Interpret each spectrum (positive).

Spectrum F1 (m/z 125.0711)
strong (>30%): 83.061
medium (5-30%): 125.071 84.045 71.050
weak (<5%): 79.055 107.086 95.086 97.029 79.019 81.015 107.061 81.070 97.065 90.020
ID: C6H9N2O+; most likely C6H8N2O as [M+H]+. No structure assigned. Estimated probability 0.76. tR 15.7 min.
Peak formulas, by exact mass: m/z 125.071 C6H9N2O+ (precursor); m/z 84.045 C4H6NO+ loss of C2H3N; m/z 83.061 C4H7N2+ loss of C2H2O; m/z 71.050 C4H7O+ loss of C2H2N2

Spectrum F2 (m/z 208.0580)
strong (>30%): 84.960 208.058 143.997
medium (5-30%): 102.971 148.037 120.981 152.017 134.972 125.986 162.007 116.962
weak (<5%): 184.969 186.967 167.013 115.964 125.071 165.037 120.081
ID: Composition C8H11NNaO4+; not identified further. This ion alone may not settle the call. Some main peaks are unassigned, so the spectrum may be mixed. tR 15.7 min.

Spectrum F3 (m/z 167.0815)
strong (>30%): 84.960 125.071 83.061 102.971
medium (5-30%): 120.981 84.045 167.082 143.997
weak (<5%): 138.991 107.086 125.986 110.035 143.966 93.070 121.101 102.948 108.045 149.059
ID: Composition C8H11N2O2+; not identified further. This ion alone may not settle the call. Estimated probability 0.93. tR 15.7 min.
Peak formulas, by exact mass: m/z 167.082 C8H11N2O2+ (precursor); m/z 125.071 C6H9N2O+ loss of C2H2O; m/z 84.045 C4H6NO+ loss of C4H5NO; m/z 83.061 C4H7N2+ loss of C4H4O2

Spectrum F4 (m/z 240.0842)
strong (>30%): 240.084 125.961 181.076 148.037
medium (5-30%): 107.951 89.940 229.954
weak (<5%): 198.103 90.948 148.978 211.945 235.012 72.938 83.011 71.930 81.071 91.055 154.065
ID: Composition C9H15NNaO5+; not identified further. This ion alone may not settle the call. Some main peaks are unassigned, so the spectrum may be mixed. tR 16.0 min.

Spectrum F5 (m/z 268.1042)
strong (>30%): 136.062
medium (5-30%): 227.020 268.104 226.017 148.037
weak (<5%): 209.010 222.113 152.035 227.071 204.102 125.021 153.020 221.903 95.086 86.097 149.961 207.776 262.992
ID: Precursor loses C5H8O4 to 136.062. Fragments with one fitting formula: 136.062 C5H6N5+. Often a marker: 136.062 (protonated adenine); isomers are possible. Candidate ion formulas, none certain: C10H14N5O4+, score 0.41. tR 15.6 min.

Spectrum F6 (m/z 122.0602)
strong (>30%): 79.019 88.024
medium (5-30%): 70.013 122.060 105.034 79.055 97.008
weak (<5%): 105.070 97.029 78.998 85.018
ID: Tentative composition C7H8NO+. This scan alone may not settle the call. Estimated probability 0.86. tR 15.9 min.
Peak formulas, by exact mass: m/z 122.060 C7H8NO+ (precursor); m/z 105.034 C7H5O+ loss of NH3; m/z 79.055 C6H7+ loss of HNCO; m/z 79.019 C5H3O+ loss of C2H5N

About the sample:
Acquired on: Q Exactive
This injection: run type: medium control; extract: methanol; medium: YMS
Data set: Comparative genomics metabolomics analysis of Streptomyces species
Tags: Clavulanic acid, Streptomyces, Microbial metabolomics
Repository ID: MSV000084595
